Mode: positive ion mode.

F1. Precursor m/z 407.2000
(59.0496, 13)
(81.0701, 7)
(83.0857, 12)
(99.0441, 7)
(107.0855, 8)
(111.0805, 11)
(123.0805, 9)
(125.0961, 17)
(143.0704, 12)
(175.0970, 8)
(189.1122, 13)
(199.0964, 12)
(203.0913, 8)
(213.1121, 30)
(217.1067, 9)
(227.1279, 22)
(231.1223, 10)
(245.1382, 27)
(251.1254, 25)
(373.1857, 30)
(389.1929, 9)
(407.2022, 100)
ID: By mass alone: 107.0855 C8H11+, 83.0857 C6H11+, 81.0701 C6H9+, 59.0496 C3H7O+. Formula: undetermined. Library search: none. Eluted at 2.6 min.

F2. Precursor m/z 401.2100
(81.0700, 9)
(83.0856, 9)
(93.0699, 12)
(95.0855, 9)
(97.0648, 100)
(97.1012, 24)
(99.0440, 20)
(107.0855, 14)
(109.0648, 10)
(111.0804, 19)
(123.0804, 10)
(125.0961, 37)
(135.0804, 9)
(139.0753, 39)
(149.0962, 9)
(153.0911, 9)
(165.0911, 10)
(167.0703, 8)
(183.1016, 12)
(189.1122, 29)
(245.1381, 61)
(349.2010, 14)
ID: By mass alone: 107.0855 C8H11+, 97.1012 C7H13+, 95.0855 C7H11+, 93.0699 C7H9+, 83.0856 C6H11+, 81.0700 C6H9+. Tentative formulas, best first: C19H33N2O5S+ (96% of fragment height). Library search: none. Eluted at 2.6 min.

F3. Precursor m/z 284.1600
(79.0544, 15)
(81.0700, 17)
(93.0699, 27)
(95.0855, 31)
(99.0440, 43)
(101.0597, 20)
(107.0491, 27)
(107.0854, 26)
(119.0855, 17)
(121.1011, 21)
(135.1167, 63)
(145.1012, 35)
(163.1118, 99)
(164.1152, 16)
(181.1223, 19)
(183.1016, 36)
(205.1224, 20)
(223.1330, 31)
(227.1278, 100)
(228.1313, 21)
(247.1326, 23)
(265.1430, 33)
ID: Tentative formulas, best first: C13H22N3O4+ (96% of fragment height). The first would be C13H21N3O4 as [M+H]+. If C13H22N3O4+: peaks explained: 227.1278 C12H19O4+, 183.1016 C10H15O3+, 181.1223 C11H17O2+, 163.1118 C11H15O+, 145.1012 C11H13+, 135.1167 C10H15+, 119.0855 C9H11+, 107.0854 C8H11+, 107.0491 C7H7O+, 101.0597 C5H9O2+, 99.0440 C5H7O2+, 95.0855 C7H11+, 93.0699 C7H9+, 81.0700 C6H9+, 79.0544 C6H7+. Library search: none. Eluted at 2.5 min.

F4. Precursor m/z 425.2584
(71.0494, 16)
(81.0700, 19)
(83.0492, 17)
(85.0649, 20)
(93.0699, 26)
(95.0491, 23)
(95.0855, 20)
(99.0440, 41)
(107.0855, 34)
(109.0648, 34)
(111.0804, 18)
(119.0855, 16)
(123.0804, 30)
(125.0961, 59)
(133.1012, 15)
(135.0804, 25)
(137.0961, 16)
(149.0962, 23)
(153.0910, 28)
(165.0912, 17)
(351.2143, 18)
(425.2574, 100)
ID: By mass alone: 119.0855 C9H11+, 107.0855 C8H11+, 95.0855 C7H11+, 93.0699 C7H9+, 81.0700 C6H9+. Formula: undetermined. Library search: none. Eluted at 2.5 min.

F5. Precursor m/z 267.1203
(81.0700, 12) C6H9+
(93.0699, 13) C7H9+
(95.0855, 13) C7H11+
(99.0441, 23) C5H7O2+
(101.0597, 20) C5H9O2+
(107.0855, 15) C8H11+
(109.0648, 15) C7H9O+
(121.1011, 15)
(123.0804, 14)
(127.0754, 13) C7H11O2+
(135.0804, 13)
(145.1011, 16) C11H13+
(167.1068, 12) C10H15O2+
(171.1168, 16)
(173.0961, 15) C12H13O+
(181.1222, 12) C11H17O2+
(189.1274, 17)
(191.1066, 23) C12H15O2+
(209.1173, 25) C12H17O3+
(231.1379, 27)
(249.1483, 31)
(267.1202, 100) C12H20NaO5+ (precursor)
ID: Ion C12H20NaO5+, likely [M+Na]+ of C12H20O5; structure open. Estimated probability 0.86. Eluted at 2.4 min.

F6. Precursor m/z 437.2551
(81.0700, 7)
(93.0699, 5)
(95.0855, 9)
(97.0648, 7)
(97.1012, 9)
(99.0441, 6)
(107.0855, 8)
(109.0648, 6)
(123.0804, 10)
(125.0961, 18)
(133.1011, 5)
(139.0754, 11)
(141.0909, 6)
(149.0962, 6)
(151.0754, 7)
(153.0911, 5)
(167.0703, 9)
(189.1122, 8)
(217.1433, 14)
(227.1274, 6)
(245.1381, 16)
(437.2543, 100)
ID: By mass alone: 107.0855 C8H11+, 97.1012 C7H13+, 95.0855 C7H11+, 93.0699 C7H9+, 81.0700 C6H9+. Tentative formulas, best first: C24H37O7+ (100% of fragment height). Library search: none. Eluted at 2.5 min.

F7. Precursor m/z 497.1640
(81.0337, 3)
(85.0286, 3)
(89.0598, 5) C4H9O2+
(95.0490, 3)
(97.0285, 3)
(99.0441, 3)
(107.0492, 5) C7H7O+
(109.0284, 3)
(109.0649, 2)
(111.0441, 3)
(125.0598, 6) C7H9O2+
(125.0964, 2)
(133.0859, 2)
(149.0599, 3)
(151.0391, 100) C8H7O3+
(152.0425, 8)
(153.0547, 7) C8H9O3+
(169.0497, 14) C8H9O4+
(181.0492, 2)
(185.0809, 15) C9H13O4+
(287.1193, 5)
(295.0808, 6) C14H15O7+
ID: Tentatively COc1cc(C(=O)OCC2OC(Oc3cc(OC)c(OC)c(OC)c3)C(O)C(O)C2O)ccc1O or a related isomer (C23H28O12, [M+H]+). Class: Tannins. This scan alone may not settle the call. Estimated probability 0.51. Eluted at 2.4 min.

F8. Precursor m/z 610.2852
(69.0338, 8) C4H5O+
(85.0285, 8) C4H5O2+
(87.0442, 9) C4H7O2+
(97.0285, 16) C5H5O2+
(107.0492, 15) C7H7O+
(115.0390, 22) C5H7O3+
(133.0496, 16) C5H9O4+
(137.0600, 4) C8H9O2+
(150.0763, 6) C5H12NO4+
(151.0392, 6) C8H7O3+
(197.0599, 6) C13H9O2+
(211.0755, 30) C14H11O2+
(225.0917, 9) C15H13O2+
(235.0761, 7) C16H11O2+
(281.1534, 100) C19H21O2+
(282.1567, 19)
(299.1641, 9) C19H23O3+
(305.1530, 19) C21H21O2+
(323.1640, 6) C21H23O3+
(347.1646, 17)
(377.1754, 5)
(447.3464, 4)
ID: Tentatively Aceroside III, OCC1(O)COC(OCC2OC(OC3CCCCc4ccc(O)c(c4)Oc4ccc(cc4)CC3)C(O)C(O)C2O)C1O or a related isomer (C30H40O12, [M+NH4]+). Estimated probability 0.52. Eluted at 2.6 min.
Structure candidates for C30H40O12 [M+NH4]+, most likely first: Aceroside III, OCC1(O)COC(OCC2OC(OC3CCCCc4ccc(O)c(c4)Oc4ccc(cc4)CC3)C(O)C(O)C2O)C1O (0.34) | OCC1(O)COC(OCC2OC(OC3CCCCc4ccc(O)c(c4)Oc4cccc(c4)CC3)C(O)C(O)C2O)C1O (0.13) | something else (0.53)

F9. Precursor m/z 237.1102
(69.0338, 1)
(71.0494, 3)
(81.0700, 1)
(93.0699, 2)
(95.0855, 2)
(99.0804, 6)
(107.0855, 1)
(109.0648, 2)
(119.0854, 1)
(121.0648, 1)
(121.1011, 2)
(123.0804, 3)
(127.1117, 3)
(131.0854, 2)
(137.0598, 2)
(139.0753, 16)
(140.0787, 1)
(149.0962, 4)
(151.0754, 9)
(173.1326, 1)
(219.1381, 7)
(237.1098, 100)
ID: By mass alone: 131.0854 C10H11+, 119.0854 C9H11+, 107.0855 C8H11+, 95.0855 C7H11+, 93.0699 C7H9+, 81.0700 C6H9+. Formula: undetermined. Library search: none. Eluted at 2.6 min.

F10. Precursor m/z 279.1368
(81.0700, 8) C6H9+
(95.0855, 8) C7H11+
(105.0699, 6) C8H9+
(107.0491, 15) C7H7O+
(107.0855, 7) C8H11+
(109.0648, 10) C7H9O+
(117.0699, 12) C9H9+
(123.0440, 7) C7H7O2+
(123.0804, 6)
(131.0492, 7) C9H7O+
(135.0804, 14)
(151.0754, 7) C9H11O2+
(199.0754, 10) C13H11O2+
(211.0754, 68) C14H11O2+
(212.0788, 11)
(223.0757, 7) C15H11O2+
(225.0912, 61) C15H13O2+
(226.0946, 10)
(232.1696, 7)
(237.0910, 64) C16H13O2+
(238.0948, 13)
(279.1376, 100) C19H19O2+ (precursor)
ID: Tentatively Oc1ccc2cc1Oc1ccc(cc1)CCC=CC=CC2 or a related isomer (C19H18O2, [M+H]+). Estimated probability 0.51. Eluted at 2.5 min.
Structure candidates for C19H18O2 [M+H]+, most likely first: Oc1ccc2cc1Oc1ccc(cc1)CCC=CC=CC2 (0.41) | Oc1ccc2cc1-c1cc(ccc1O)CCC=CC=CC2 (0.03) | something else (0.56)

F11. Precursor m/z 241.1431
(67.0546, 10) C5H7+
(69.0702, 18) C5H9+
(71.0494, 7) C4H7O+
(79.0544, 9) C6H7+
(81.0700, 25) C6H9+
(93.0699, 25) C7H9+
(95.0855, 19) C7H11+
(97.0648, 15) C6H9O+
(97.1012, 8) C7H13+
(99.0441, 12) C5H7O2+
(107.0856, 11) C8H11+
(121.1012, 46)
(123.1168, 9) C9H15+
(137.0961, 13) C9H13O+
(139.1118, 48) C9H15O+
(149.0962, 8) C10H13O+
(168.1383, 23)
(196.1332, 100)
(203.1278, 26) C10H19O4+
(205.1223, 9) C13H17O2+
(223.1329, 7) C13H19O3+
(241.1434, 85) C13H21O4+ (precursor)
ID: Tentative composition C13H21O4+. Estimated probability 0.87. Eluted at 2.4 min.
Structure candidates for C13H20O4 [M+H]+, most likely first: bis(prop-2-enyl) heptanedioate, C=CCOC(=O)CCCCCC(=O)OCC=C (0.04) | C#CCOC(=O)CCCCCCCCC(=O)O (in silico) (0.03) | 9-acetyloxynona-2,7-dienyl acetate, CC(=O)OCC=CCCCC=CCOC(C)=O (0.03) | something else (0.90)

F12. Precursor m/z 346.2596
(59.0496, 68) C3H7O+
(60.0448, 27)
(71.0494, 32) C4H7O+
(81.0700, 32) C6H9+
(83.0856, 26) C6H11+
(93.0699, 34) C7H9+
(95.0855, 42) C7H11+
(97.1012, 33) C7H13+
(99.0440, 65) C5H7O2+
(107.0855, 84) C8H11+
(109.0648, 29) C7H9O+
(123.0804, 28)
(125.0961, 100)
(127.0753, 49) C7H11O2+
(130.1227, 56)
(143.1067, 55) C8H15O2+
(153.0910, 57) C9H13O2+
(193.1587, 26)
(211.1329, 47)
(275.1998, 39) C18H27O2+
(293.1738, 28)
(293.2101, 42) C18H29O3+
ID: Tentative composition C18H36NO5+. Estimated probability 0.80. Eluted at 2.4 min.

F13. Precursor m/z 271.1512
(57.0340, 13) C3H5O+
(67.0546, 22) C5H7+
(69.0702, 8) C5H9+
(81.0700, 23) C6H9+
(83.0493, 7) C5H7O+
(91.0542, 26) C7H7+
(93.0699, 16) C7H9+
(105.0699, 19) C8H9+
(107.0855, 30) C8H11+
(109.1012, 56) C8H13+
(123.1168, 12) C9H15+
(133.1012, 100)
(134.1045, 11)
(139.0753, 14) C8H11O2+
(151.1118, 64) C10H15O+
(152.1152, 8)
(169.1224, 11) C10H17O2+
(189.0910, 9) C12H13O2+
(219.1382, 10)
(237.1485, 50)
(253.1433, 15) C14H21O4+
(271.1536, 40) C14H23O5+ (precursor)
ID: Tentative composition C14H23O5+. Estimated probability 0.74. Eluted at 2.5 min.

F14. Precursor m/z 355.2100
(71.0494, 41) C4H7O+
(81.0700, 48) C6H9+
(93.0699, 54) C7H9+
(95.0492, 48) C6H7O+
(95.0855, 55) C7H11+
(97.0647, 40) C6H9O+
(99.0441, 100) C5H7O2+
(107.0855, 62) C8H11+
(109.0648, 64) C7H9O+
(111.0804, 47) C7H11O+
(123.0804, 65)
(125.0597, 45) C7H9O2+
(125.0961, 73)
(127.0754, 47) C7H11O2+
(135.0804, 48)
(137.0960, 39) C9H13O+
(141.0908, 41) C8H13O2+
(149.0962, 41) C10H13O+
(153.0911, 53) C9H13O2+
(181.0860, 38) C10H13O3+
(321.1690, 40) C18H25O5+
(355.2096, 44) C19H31O6+ (precursor)
ID: Tentative composition C19H31O6+. This scan alone may not settle the call. Estimated probability 0.77. Eluted at 2.5 min.

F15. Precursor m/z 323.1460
(71.0494, 1) C4H7O+
(81.0700, 1) C6H9+
(93.0699, 2) C7H9+
(95.0491, 1) C6H7O+
(95.0856, 2) C7H11+
(97.0648, 1) C6H9O+
(99.0441, 2) C5H7O2+
(107.0491, 1) C7H7O+
(107.0855, 2) C8H11+
(109.0649, 2) C7H9O+
(121.0647, 1) C8H9O+
(123.0804, 2)
(125.0960, 2)
(135.0804, 4)
(137.0961, 1) C9H13O+
(149.0962, 2) C10H13O+
(153.0909, 1) C9H13O2+
(165.0909, 1) C10H13O2+
(287.1642, 1)
(305.1743, 2)
(306.2059, 4)
(323.1470, 100) C15H24NaO6+ (precursor)
ID: Ion formula C15H24NaO6+; adduct and structure open. Another ion of the same compound would help confirm this. Estimated probability 0.97. Eluted at 2.5 min.

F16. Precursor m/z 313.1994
(71.0494, 73) C4H7O+
(81.0700, 36) C6H9+
(93.0699, 60) C7H9+
(95.0855, 70) C7H11+
(99.0441, 41) C5H7O2+
(99.0804, 33) C6H11O+
(107.0855, 66) C8H11+
(109.1012, 40) C8H13+
(111.0804, 30) C7H11O+
(121.1011, 41)
(125.0597, 69) C7H9O2+
(125.0961, 42)
(127.1117, 71) C8H15O+
(149.1326, 71) C11H17+
(155.1067, 47) C9H15O2+
(163.1118, 30) C11H15O+
(167.1431, 100) C11H19O+
(183.1380, 33) C11H19O2+
(191.1066, 62)
(209.1174, 56) C12H17O3+
(259.1692, 34) C17H23O2+
(277.1793, 79) C17H25O3+
ID: Ion C17H29O5+, likely [M+H]+ of C17H28O5; structure open. Estimated probability 0.79. Eluted at 2.5 min.

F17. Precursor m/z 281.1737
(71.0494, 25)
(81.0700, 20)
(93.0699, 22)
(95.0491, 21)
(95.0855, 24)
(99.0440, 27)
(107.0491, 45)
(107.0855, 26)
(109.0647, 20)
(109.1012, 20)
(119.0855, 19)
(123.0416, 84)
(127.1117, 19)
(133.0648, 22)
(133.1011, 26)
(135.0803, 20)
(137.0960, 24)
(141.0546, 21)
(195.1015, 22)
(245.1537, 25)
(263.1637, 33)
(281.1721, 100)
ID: Neutral losses: H2O to 263.1637, 2 H2O to 245.1537. By mass alone: 119.0855 C9H11+, 109.1012 C8H13+, 107.0855 C8H11+, 95.0855 C7H11+, 93.0699 C7H9+, 81.0700 C6H9+. Formula: undetermined. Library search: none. Eluted at 2.4 min.

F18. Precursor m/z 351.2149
(81.0701, 1)
(95.0492, 1)
(95.0855, 1) C7H11+
(99.0441, 2) C5H7O2+
(107.0854, 1)
(109.0649, 2) C7H9O+
(123.0804, 1)
(125.0965, 1)
(135.0807, 1)
(149.0961, 1)
(153.0908, 1)
(167.0685, 1)
(183.1017, 1)
(235.0941, 29) C11H16NaO4+
(236.0975, 4)
(251.1254, 3) C12H20NaO4+
(277.1044, 3)
(293.1359, 7) C14H22NaO5+
(294.1388, 1)
(333.2037, 5) C18H30NaO4+
(334.2059, 1)
(351.2143, 100) C18H32NaO5+ (precursor)
ID: Tentative composition C18H32NaO5+. Estimated probability 0.61. Eluted at 2.5 min.

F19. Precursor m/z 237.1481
(71.0495, 11) C4H7O+
(81.0700, 15) C6H9+
(86.0601, 38)
(93.0699, 19) C7H9+
(95.0492, 10) C6H7O+
(95.0855, 13) C7H11+
(99.0804, 17) C6H11O+
(107.0855, 57) C8H11+
(109.0648, 19) C7H9O+
(123.0804, 13)
(133.1012, 11)
(135.0804, 15)
(139.0753, 45) C8H11O2+
(149.0962, 14) C10H13O+
(150.0912, 41)
(151.0753, 24) C9H11O2+
(164.1067, 11)
(168.1021, 11)
(192.1383, 100)
(219.1380, 28) C14H19O2+
(220.1333, 91)
(237.1481, 41) C14H21O3+ (precursor)
ID: Ion C14H21O3+, likely [M+H]+ of C14H20O3; structure open. Estimated probability 0.85. Eluted at 2.5 min.

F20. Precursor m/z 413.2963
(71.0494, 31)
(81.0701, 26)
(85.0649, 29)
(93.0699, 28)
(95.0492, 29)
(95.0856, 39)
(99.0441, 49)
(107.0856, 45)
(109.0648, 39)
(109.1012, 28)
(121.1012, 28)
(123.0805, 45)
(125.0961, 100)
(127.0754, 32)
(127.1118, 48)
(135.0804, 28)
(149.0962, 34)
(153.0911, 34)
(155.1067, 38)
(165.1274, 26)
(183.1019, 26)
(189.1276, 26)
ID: By mass alone: 109.1012 C8H13+, 107.0856 C8H11+, 95.0856 C7H11+, 93.0699 C7H9+, 81.0701 C6H9+. Formula: undetermined. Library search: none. Eluted at 2.6 min.

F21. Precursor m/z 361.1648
(59.0496, 94) C3H7O+
(71.0494, 41) C4H7O+
(81.0700, 36) C6H9+
(83.0492, 30) C5H7O+
(85.0648, 32) C5H9O+
(93.0699, 44) C7H9+
(95.0491, 44) C6H7O+
(95.0855, 37) C7H11+
(99.0440, 78) C5H7O2+
(107.0855, 80) C8H11+
(109.0648, 51) C7H9O+
(123.0804, 41)
(125.0961, 100)
(127.0753, 39) C7H11O2+
(143.1067, 50) C8H15O2+
(167.0703, 40) C9H11O3+
(181.0859, 67) C10H13O3+
(189.0910, 50) C12H13O2+
(209.1536, 37) C13H21O2+
(291.1945, 39)
(309.2046, 44)
(361.1628, 30) C20H25O6+ (precursor)
ID: Tentative composition C20H25O6+. This scan alone may not settle the call. Estimated probability 0.87. Eluted at 2.4 min.

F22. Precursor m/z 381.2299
(81.0700, 3) C6H9+
(93.0699, 4) C7H9+
(95.0493, 4) C6H7O+
(95.0856, 4) C7H11+
(97.0648, 3) C6H9O+
(99.0441, 6) C5H7O2+
(107.0856, 4) C8H11+
(109.0648, 4) C7H9O+
(109.1012, 3) C8H13+
(111.0805, 3) C7H11O+
(119.0854, 3) C9H11+
(123.0804, 4)
(125.0598, 3) C7H9O2+
(125.0961, 5)
(133.1010, 3)
(135.0805, 3)
(137.0961, 3) C9H13O+
(149.0961, 4) C10H13O+
(165.0909, 3) C10H13O2+
(307.1511, 7)
(363.1798, 4)
(381.2271, 100) C21H33O6+ (precursor)
ID: Tentative composition C21H33O6+. Estimated probability 0.74. Eluted at 2.4 min.

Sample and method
Organism or sample type: Homo sapiens
Instrument: Q Exactive
This injection: extract: ethanol-water (9:1); time: day 2; material: oral cavity swab; method: C18 reverse phase, positive ESI, Q Exactive
